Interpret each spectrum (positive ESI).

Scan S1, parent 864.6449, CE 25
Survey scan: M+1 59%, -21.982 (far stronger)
86.0968 | 31 C5H12N+
146.9815 | 91 C2H5NaO4P+
184.0730 | 100
185.0766 | 13
186.0773 | 5
659.5961 | 31
681.5779 | 98
805.5698 | 66 C45H83NaO8P+ (C3H9N lost)
864.6445 | 88 C48H92NNaO8P+ (precursor)
-> Best ion formula, uncertain: C48H92NNaO8P+. Likely class: Glycerophospholipids. Estimated probability 0.87. tR 12.7 min.

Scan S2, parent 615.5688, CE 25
79.0547 | 16 C6H7+
81.0703 | 58 C6H9+
83.0495 | 5 C5H7O+
83.0860 | 32 C6H11+
85.1015 | 9 C6H13+
93.0702 | 26 C7H9+
95.0858 | 63 C7H11+
97.0651 | 31 C6H9O+
97.1014 | 27 C7H13+
107.0857 | 23 C8H11+
109.1013 | 39 C8H13+
111.1170 | 13 C8H15+
121.1012 | 41 C9H13+
123.1169 | 16 C9H15+
125.0959 | 5 C8H13O+
133.1010 | 7 C10H13+
135.1167 | 34 C10H15+
137.1322 | 8 C10H17+
147.1163 | 5 C11H15+
149.1321 | 12 C11H17+
163.1478 | 5 C12H19+
219.2105 | 6 C16H27+
250.2526 | 6
261.2571 | 6 C19H33+
265.2721 | 7
279.2677 | 100 C19H35O+
307.2985 | 6
615.5727 | 23 C41H75O3+ (precursor)
-> Best ion formula, uncertain: C41H75O3+. Estimated probability 0.52. tR 12.7 min.
Chance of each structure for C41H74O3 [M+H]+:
  CCCCCC=CCC=CCCCCCCCCC1(CCCCCCCCC=CCC=CCCCCC)OCC(CCO)O1: 0.41
  not listed: 0.59

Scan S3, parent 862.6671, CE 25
184.0729 | 100 C5H15NO4P+
862.6658 | 6 C51H93NO7P+ (precursor)
-> Likely formula C51H92NO7P ([M+H]+, ion C51H93NO7P+). Likely class: Glycerophospholipids. Estimated probability 0.88. tR 12.7 min.

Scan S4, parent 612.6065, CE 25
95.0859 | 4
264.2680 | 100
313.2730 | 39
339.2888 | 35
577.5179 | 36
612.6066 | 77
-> The ion is C42H78NO+. This ion alone may not settle the call. The spectrum may be mixed. tR 12.7 min.

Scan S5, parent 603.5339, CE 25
81.0703 | 14 C6H9+
83.0859 | 14 C6H11+
85.1015 | 3 C6H13+
93.0704 | 3 C7H9+
95.0858 | 20 C7H11+
97.1014 | 12 C7H13+
107.0858 | 3 C8H11+
109.1014 | 12 C8H13+
111.1169 | 6 C8H15+
121.1012 | 11 C9H13+
123.1167 | 5 C9H15+
135.1167 | 10 C10H15+
137.1325 | 2 C10H17+
149.1323 | 6 C11H17+
151.1480 | 3 C11H19+
163.1479 | 3 C12H19+
165.1636 | 2 C12H21+
193.0135 | 2
203.1793 | 2 C15H23+
247.2413 | 5 C18H31+
265.2520 | 15 C18H33O+
269.2263 | 3 C20H29+
287.2363 | 6 C20H31O+
305.1376 | 7
333.1690 | 31
374.1956 | 2
393.2256 | 2
603.5329 | 100 C39H71O4+ (precursor)
-> The ion is C39H71O4+. Likely class: Glycerolipids. Estimated probability 1.00. tR 12.7 min.

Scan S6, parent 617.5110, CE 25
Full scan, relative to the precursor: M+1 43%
81.0702 | 1 C6H9+
83.0858 | 1 C6H11+
95.0858 | 1 C7H11+
97.1014 | 1 C7H13+
109.1012 | 1 C8H13+
111.1169 | 1 C8H15+
121.1010 | 1 C9H13+
262.2519 | 1
263.2561 | 1
280.2701 | 1
313.2728 | 1
335.2549 | 1 C19H36NaO3+
339.2893 | 1 C21H39O3+
361.2702 | 1
617.5093 | 100 C37H70NaO5+ (precursor)
-> Likely formula C37H70O5 ([M+Na]+, ion C37H70NaO5+). Likely class: Glycerolipids. Estimated probability 0.98. tR 12.8 min.

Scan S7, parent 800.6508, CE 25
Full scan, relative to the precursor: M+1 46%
184.0729 | 100 C5H15NO4P+
800.6513 | 6 C46H91NO7P+ (precursor)
-> Probably PC O-38:2, C46H90NO7P, as [M+H]+. Estimated probability 0.89. tR 12.8 min.

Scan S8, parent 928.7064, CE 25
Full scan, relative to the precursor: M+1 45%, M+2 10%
236.2368 | 7 C16H30N+
252.2682 | 10 C17H34N+
264.2680 | 100 C18H34N+
282.2787 | 10 C18H36NO+
586.5909 | 14 C40H76NO+
588.6067 | 8 C40H78NO+
604.6015 | 18 C40H78NO2+
928.7062 | 28 C52H98NO12+ (precursor)
-> Tentatively the lipid Hex2Cer 40:1;O2 (C52H99NO13, [M+H-H2O]+). Estimated probability 0.69. tR 12.8 min.

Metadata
Sample origin: Homo sapiens
Instrument: ABI Sciex 6600 TripleTOF
Material: Cultured cells
Genotype: circLARP2 knockout
Strain: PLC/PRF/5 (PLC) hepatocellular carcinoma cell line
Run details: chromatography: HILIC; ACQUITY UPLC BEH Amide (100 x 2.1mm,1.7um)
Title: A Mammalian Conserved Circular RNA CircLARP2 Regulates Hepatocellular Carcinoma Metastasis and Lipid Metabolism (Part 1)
